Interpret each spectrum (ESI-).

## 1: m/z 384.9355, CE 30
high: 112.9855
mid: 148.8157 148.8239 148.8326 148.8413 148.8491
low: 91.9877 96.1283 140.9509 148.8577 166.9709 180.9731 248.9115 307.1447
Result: Likely inorganic or metal-containing ion. Elutes at 237 s.

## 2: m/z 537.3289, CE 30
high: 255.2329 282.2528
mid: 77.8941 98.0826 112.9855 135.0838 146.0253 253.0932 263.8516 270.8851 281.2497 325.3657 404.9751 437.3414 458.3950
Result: Ion formula probably C26H49O11-. Much of the strong signal is not assigned to this ion. Elutes at 233 s.

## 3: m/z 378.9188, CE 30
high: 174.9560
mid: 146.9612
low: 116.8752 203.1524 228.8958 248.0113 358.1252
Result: Likely inorganic or metal-containing ion. Elutes at 238 s.

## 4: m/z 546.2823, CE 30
high: 281.2487 [C18H33O2-]
mid: 478.2941
low: 196.0380 214.0482 410.3102
Result: Probably LPE 18:1, C23H46NO7P, as [M-H+HCOONa]-. This ion alone may not settle the call. Elutes at 234 s.

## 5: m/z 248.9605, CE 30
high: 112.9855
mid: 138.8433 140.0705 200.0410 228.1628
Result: Likely inorganic or metal-containing ion. Elutes at 240 s.

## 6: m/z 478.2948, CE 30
high: 281.2489 [C18H33O2-]
low: 196.0381 [C5H11NO5P-] 214.0487 478.2943 [C23H45NO7P- (precursor)]
Result: Tentatively the lipid LPE 18:1 (C23H46NO7P, [M-H]-). Elutes at 234 s.

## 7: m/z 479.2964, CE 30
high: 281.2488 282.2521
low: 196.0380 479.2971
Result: Composition C23H45NO7P-; not identified further. What was isolated is the M+1 isotope of that ion. Elutes at 234 s.

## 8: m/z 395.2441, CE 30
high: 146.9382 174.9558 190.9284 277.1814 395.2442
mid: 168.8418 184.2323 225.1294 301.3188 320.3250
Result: [M-H]- of C22H36O6; best candidate, uncertain: CC(C)(C)c1cc(CCC(=O)OCC(CO)(CO)CO)cc(C(C)(C)C)c1O. Much of the strong signal is not assigned to this ion. Elutes at 233 s.

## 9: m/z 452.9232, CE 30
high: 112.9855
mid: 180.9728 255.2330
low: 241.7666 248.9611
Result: Likely inorganic or metal-containing ion. Elutes at 238 s.

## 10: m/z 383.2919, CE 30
high: 127.0512 [C5H7N2O2-] 145.0618 [C5H9N2O3-] 321.2911 [C20H37N2O- (loss of CH2O3)] 383.2915 [C21H39N2O4- (precursor)]
mid: 109.0404 [C5H5N2O-] 128.0350 [C5H6NO3-] 254.2492 [C16H32NO-] 259.9063 339.3016 [C20H39N2O2- (loss of CO2)] 365.2811 [C21H37N2O3- (loss of H2O)]
low: 101.0990 348.6901 376.1382
Result: Likely Gln-C16:0, CCCCCCCCCCCCCCCC(=O)NC(CCC(N)=O)C(=O)O or a close isomer (C21H40N2O4, [M-H]-). Elutes at 238 s.
Possible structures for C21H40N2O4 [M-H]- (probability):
- Gln-C16:0, CCCCCCCCCCCCCCCC(=O)NC(CCC(N)=O)C(=O)O (0.86)
- something else (0.14)

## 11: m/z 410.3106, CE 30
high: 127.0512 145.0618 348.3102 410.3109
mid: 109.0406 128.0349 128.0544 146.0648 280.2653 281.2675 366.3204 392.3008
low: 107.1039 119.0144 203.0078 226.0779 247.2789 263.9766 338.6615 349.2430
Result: Composition C23H41N2O4-; not identified further. What was isolated is the M+1 isotope of that ion. Elutes at 239 s.

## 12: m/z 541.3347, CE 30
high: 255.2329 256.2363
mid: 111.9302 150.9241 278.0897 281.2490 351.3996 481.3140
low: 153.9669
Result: Composition C25H51NO9P-; not identified further. What was isolated is the M+1 isotope of that ion. Elutes at 237 s.

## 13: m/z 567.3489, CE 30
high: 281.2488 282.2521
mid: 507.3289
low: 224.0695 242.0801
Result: Composition C27H53NO9P-; not identified further. What was isolated is the M+1 isotope of that ion. Elutes at 234 s.

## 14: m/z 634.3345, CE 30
high: 112.9855 [C2H2NaO4-]
mid: 281.2490 [C18H33O2-]
low: 506.3250
Result: Ion formula probably C28H54NNaO11P-. This ion alone may not settle the call. Elutes at 237 s.

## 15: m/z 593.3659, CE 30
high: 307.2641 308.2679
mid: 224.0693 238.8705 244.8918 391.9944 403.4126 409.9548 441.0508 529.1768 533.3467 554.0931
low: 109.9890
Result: Composition C29H55NO9P-; not identified further. What was isolated is the M+1 isotope of that ion. Elutes at 240 s.

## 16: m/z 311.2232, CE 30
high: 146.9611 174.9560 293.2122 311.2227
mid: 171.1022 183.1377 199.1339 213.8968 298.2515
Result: Ion formula probably C18H31O4-. Much of the strong signal is not assigned to this ion. Elutes at 235 s.

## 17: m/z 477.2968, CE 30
high: 280.2362 409.3072
mid: 127.0512 [C5H7N2O2-] 145.0618 [C5H9N2O3-] 279.2335 [C18H31O2-] 322.8174 347.3070 365.3172 391.2971 [C23H39N2O3- (loss of CH3NaO3)]
low: 77.0418 156.9032 158.9925 212.0746 271.2947 437.4106 449.9149
Result: Likely formula C23H42N2O4 ([M-H+HCOONa]-, ion C24H42N2NaO6-). This ion alone may not settle the call. Elutes at 237 s.

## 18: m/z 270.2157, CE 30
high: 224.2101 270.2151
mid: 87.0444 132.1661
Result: Composition C16H29O3-; not identified further. What was isolated is the M+1 isotope of that ion. Elutes at 240 s.

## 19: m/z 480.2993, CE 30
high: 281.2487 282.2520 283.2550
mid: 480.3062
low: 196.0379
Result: Tentatively the lipid LPE 18:1 (C23H46NO7P, [M-H]-). What was isolated is the M+2 isotope of that ion. Elutes at 235 s.

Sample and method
Organism: Helicoverpa armigera
Acquired on: Thermo Fusion Tribrid Orbitrap
Treatment: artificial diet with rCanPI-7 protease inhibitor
Time: late response (48 h)
Material: whole larvae
Medium: artificial diet
Method: negative mode
This injection: sample source: Late
Data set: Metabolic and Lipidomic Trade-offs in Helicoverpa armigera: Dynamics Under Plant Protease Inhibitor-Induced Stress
